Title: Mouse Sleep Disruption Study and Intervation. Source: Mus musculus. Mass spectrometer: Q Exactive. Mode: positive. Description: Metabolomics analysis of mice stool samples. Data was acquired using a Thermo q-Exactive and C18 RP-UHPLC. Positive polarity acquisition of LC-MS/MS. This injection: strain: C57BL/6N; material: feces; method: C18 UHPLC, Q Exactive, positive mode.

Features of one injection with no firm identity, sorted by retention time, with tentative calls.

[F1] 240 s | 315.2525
{67.055(51.1) <C5H7+>; 69.070(23.7) <C5H9+>; 81.070(78.3) <C6H9+>; 85.101(20.9) <C6H13+>; 95.086(81.0) <C7H11+>; 109.101(41.5) <C8H13+>; 113.096(29.4) <C7H13O+>; 123.117(33.4) <C9H15+>; 137.132(23.2) <C10H17+>; 149.060(95.8); 149.132(24.0) <C11H17+>; 279.231(100.0) <C18H31O2+>; 280.234(25.2); 298.273(29.5)}
Result: Tentatively the lipid FA 18:1;O2 (C18H34O4, [M+H]+).

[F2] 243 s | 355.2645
{81.069(17.7) <C6H9+>; 95.086(18.1) <C7H11+>; 133.101(13.1) <C10H13+>; 145.101(14.9) <C11H13+>; 147.117(16.4) <C11H15+>; 159.117(31.8) <C12H15+>; 161.133(16.4) <C12H17+>; 179.034(73.6); 197.044(13.1); 292.263(14.5); 299.091(16.1); 310.273(44.5); 337.252(15.9) <C24H33O+>; 355.264(100.0) <C24H35O2+ precursor>}
Result: Composition C24H35O2+; not identified further. Class: Steroids and steroid derivatives. May be an in-source fragment.

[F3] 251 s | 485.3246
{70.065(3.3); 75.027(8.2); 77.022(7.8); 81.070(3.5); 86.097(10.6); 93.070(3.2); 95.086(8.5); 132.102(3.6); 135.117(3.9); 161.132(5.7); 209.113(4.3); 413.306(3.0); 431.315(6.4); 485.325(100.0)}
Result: Low-mass fragments fit 161.132 C12H17+, 135.117 C10H15+, 132.102 C6H14NO2+, 95.086 C7H11+, 93.070 C7H9+, 86.097 C5H12N+, 81.070 C6H9+, 70.065 C4H8N+. Often a marker: 86.097 (leucine or isoleucine immonium), 70.065 (proline immonium); isomers are possible.

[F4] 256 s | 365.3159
{70.065(36.9) <C4H8N+>; 72.081(100.0) <C4H10N+>; 93.070(6.7) <C7H9+>; 105.070(8.3) <C8H9+>; 119.085(9.7) <C9H11+>; 133.101(8.8) <C10H13+>; 138.127(8.4) <C9H16N+>; 175.148(7.8) <C13H19+>; 217.195(10.2) <C16H25+>; 259.205(7.4); 330.279(55.3) <C22H36NO+>; 331.282(16.0); 347.306(64.7) <C22H39N2O+>; 348.309(20.9)}
Result: Ion formula probably C22H41N2O2+.

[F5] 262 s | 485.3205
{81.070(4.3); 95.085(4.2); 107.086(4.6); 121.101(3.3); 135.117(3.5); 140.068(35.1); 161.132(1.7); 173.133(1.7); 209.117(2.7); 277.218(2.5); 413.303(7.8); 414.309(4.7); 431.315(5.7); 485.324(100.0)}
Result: Low-mass fragments fit 135.117 C10H15+, 121.101 C9H13+, 107.086 C8H11+, 95.085 C7H11+, 81.070 C6H9+.

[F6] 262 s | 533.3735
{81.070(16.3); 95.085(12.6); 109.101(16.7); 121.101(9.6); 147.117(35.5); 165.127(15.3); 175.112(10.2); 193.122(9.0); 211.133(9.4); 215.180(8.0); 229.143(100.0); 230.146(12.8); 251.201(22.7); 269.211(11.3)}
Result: Low-mass fragments fit 165.127 C11H17O+, 147.117 C11H15+, 121.101 C9H13+, 109.101 C8H13+, 95.085 C7H11+, 81.070 C6H9+.

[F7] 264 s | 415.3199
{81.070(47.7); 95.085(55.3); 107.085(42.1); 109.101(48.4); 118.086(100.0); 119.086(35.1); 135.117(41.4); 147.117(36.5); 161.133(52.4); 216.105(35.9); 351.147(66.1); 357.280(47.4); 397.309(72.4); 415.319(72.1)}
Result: Losses from the precursor: H2O to 397.309. Low-mass fragments fit 161.133 C12H17+, 147.117 C11H15+, 135.117 C10H15+, 119.086 C9H11+, 118.086 C5H12NO2+, 109.101 C8H13+, 107.085 C8H11+, 95.085 C7H11+, 81.070 C6H9+.

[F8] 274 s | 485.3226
{81.070(9.0) <C6H9+>; 93.070(3.5) <C7H9+>; 95.085(3.7) <C7H11+>; 121.101(4.3) <C9H13+>; 123.044(11.0) <C7H7O2+>; 140.068(4.3); 142.026(27.1) <C6H6O4+•>; 145.101(3.3) <C11H13+>; 177.055(3.3) <C10H9O3+>; 280.100(2.6); 313.275(7.4) <C19H37O3+>; 445.293(10.6) <C27H41O5+>; 467.315(2.6) <C30H43O4+>; 485.324(100.0) <C30H45O5+ precursor>}
Result: Composition C30H45O5+; not identified further. A better scan would help confirm this.

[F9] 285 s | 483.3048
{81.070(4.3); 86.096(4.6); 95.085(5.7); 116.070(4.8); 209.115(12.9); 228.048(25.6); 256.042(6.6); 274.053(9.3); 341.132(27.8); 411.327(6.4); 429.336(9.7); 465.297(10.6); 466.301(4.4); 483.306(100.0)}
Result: Low-mass fragments fit 116.070 C5H10NO2+, 95.085 C7H11+, 86.096 C5H12N+, 81.070 C6H9+. Often a marker: 86.096 (leucine or isoleucine immonium); isomers are possible.

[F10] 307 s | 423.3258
{69.070(9.2) <C5H9+>; 81.070(13.4) <C6H9+>; 93.070(9.4) <C7H9+>; 95.086(14.1) <C7H11+>; 107.085(9.5) <C8H11+>; 109.101(17.0) <C8H13+>; 121.101(11.0) <C9H13+>; 123.044(6.9) <C7H7O2+>; 123.117(7.7) <C9H15+>; 135.117(7.1) <C10H15+>; 149.096(100.0) <C10H13O+>; 150.100(9.9); 159.117(7.5) <C12H15+>; 189.127(27.2) <C13H17O+>}
Result: Ion formula probably C29H43O2+.
